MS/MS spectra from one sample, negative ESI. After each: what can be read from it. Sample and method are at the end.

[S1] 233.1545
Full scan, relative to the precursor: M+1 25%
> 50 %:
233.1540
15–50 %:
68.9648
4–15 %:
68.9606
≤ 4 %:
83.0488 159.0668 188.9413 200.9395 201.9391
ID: Likely inorganic or metal-containing ion. A better scan would help confirm this. Retention 1051 s. CE 21.5.

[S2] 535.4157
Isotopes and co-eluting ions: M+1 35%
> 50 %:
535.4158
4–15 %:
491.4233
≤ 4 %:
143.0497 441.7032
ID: Ion formula probably C36H55O3-. A better scan would help confirm this. Retention 1051 s. CE 21.5.

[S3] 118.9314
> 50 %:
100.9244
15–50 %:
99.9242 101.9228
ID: Likely inorganic or metal-containing ion. The spectrum may be mixed. Retention 1051 s. CE 21.5.

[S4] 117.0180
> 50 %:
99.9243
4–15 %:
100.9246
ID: Likely inorganic or metal-containing ion. A better scan would help confirm this. The spectrum may be mixed. Retention 1051 s. CE 21.5.

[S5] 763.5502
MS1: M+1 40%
> 50 %:
763.5490 [precursor]
15–50 %:
70.9246 269.2486 [C17H33O2-]
4–15 %:
255.2318 283.2643 [C18H35O2-] 293.8398 708.6052
≤ 4 %:
88.0441 140.9840 147.0586
ID: Ion formula probably C41H80O10P-. Likely class: Glycerophospholipids. Retention 1052 s. CE 21.5.

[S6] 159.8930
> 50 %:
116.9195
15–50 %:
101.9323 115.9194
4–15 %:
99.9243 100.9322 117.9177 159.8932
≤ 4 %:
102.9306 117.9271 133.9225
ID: Likely inorganic or metal-containing ion. The spectrum may be mixed. Retention 1052 s. CE 21.5.

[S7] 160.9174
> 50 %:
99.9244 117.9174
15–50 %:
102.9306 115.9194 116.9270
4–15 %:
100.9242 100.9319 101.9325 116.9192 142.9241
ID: Likely inorganic or metal-containing ion. The spectrum may be mixed. Retention 1052 s. CE 21.5.

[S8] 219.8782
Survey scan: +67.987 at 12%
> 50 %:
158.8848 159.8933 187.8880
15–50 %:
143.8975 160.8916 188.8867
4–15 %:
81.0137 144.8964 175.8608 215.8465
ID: Likely inorganic or metal-containing ion. Retention 1053 s. CE 21.5.

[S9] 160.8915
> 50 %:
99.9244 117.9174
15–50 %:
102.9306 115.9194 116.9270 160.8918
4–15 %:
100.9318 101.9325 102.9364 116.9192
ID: Likely inorganic or metal-containing ion. The spectrum may be mixed. Retention 1053 s. CE 21.5.

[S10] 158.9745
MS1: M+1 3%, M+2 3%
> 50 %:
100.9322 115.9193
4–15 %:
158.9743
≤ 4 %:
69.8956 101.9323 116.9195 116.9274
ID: Likely inorganic or metal-containing ion. Retention 1054 s. CE 21.5.

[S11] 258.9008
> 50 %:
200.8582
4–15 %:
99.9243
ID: Likely inorganic or metal-containing ion. A better scan would help confirm this. Retention 1054 s. CE 21.5.

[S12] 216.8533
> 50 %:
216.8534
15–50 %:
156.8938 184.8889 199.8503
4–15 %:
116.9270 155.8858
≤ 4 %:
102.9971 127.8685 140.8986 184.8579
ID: Likely inorganic or metal-containing ion. Retention 1054 s. CE 21.5.

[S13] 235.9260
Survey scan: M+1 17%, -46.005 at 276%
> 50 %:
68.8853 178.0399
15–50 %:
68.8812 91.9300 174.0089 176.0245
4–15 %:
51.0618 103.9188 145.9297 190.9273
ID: Likely inorganic or metal-containing ion. A better scan would help confirm this. Retention 1054 s. CE 21.5.

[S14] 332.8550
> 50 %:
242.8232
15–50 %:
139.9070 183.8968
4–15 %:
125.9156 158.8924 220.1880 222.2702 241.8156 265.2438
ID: Likely inorganic or metal-containing ion. Retention 1055 s. CE 21.5.

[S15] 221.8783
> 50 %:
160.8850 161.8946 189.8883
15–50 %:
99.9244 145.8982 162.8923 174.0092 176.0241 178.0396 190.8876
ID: Likely inorganic or metal-containing ion. Retention 1055 s. CE 21.5.

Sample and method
Species: Solanum lycopersicum
Instrument: Thermo Q Exactive Plus Orbitrap
Study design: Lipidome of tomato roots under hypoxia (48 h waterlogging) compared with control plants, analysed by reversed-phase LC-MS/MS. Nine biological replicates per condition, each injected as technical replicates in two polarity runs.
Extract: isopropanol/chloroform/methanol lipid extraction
Strain: Moneymaker
Material: roots
Method: C30 reversed phase, negative mode
Treatment: hypoxia (48 h waterlogging)
Data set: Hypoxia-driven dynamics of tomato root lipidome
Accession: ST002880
